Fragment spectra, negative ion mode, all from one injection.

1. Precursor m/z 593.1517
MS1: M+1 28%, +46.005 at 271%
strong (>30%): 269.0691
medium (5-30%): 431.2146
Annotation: Ion formula probably C27H29O15-. This ion alone may not settle the call. Eluted at 43.2 min. Collision energy 35.

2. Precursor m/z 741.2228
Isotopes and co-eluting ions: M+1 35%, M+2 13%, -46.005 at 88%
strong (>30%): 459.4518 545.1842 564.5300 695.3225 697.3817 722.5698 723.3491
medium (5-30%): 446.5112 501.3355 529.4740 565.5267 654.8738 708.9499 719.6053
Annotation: Ion formula probably C33H41O19-. Much of the strong signal is not assigned to this ion. Eluted at 43.3 min. Collision energy 35.

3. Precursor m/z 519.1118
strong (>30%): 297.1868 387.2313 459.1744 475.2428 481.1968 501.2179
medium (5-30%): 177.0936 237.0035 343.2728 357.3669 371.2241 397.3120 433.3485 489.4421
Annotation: Ion formula probably C24H23O13-. May be an in-source fragment. Much of the strong signal is not assigned to this ion. The spectrum may be mixed. Eluted at 43.4 min. Collision energy 35.

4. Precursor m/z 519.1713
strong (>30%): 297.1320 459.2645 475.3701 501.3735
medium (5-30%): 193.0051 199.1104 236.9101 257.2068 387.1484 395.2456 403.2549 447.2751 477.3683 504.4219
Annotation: Ion formula probably C22H31O14-. Much of the strong signal is not assigned to this ion. The spectrum may be mixed. Eluted at 43.4 min. Collision energy 35.

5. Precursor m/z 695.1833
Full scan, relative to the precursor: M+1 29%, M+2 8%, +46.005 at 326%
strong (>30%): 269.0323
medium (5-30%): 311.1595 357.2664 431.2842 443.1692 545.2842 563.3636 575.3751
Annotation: Ion formula probably C31H35O18-. This ion alone may not settle the call. Eluted at 43.4 min. Collision energy 35.

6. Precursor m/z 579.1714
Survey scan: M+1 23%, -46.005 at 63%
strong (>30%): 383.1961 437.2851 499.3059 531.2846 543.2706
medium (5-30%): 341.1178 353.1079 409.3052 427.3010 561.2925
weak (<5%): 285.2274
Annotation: Ion formula probably C27H31O14-. Much of the strong signal is not assigned to this ion. Eluted at 43.5 min. Collision energy 35.

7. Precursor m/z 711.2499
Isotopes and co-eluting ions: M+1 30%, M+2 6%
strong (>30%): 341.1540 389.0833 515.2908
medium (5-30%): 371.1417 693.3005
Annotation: Formula candidates: C27H44N4O16P- (72% of fragment height); C25H49N2O17P2- (74% of fragment height). Eluted at 43.7 min. Collision energy 35.

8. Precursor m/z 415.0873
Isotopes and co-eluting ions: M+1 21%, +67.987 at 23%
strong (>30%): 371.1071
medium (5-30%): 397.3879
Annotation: Formula candidates: C11H20N4O11P- (45% of fragment height). Eluted at 44.3 min. Collision energy 35.

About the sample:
Listed for the study as a whole: Petroselinum crispum, blank sample
Mass spectrometer: LTQ-FT (Thermo Fisher Scientific)
Run details: cultivar: Paramount; treatment: cultivation shelf grown, 15N labeled; organism: Petroselinum crispum
Data set: LC-MS analysis of parsley
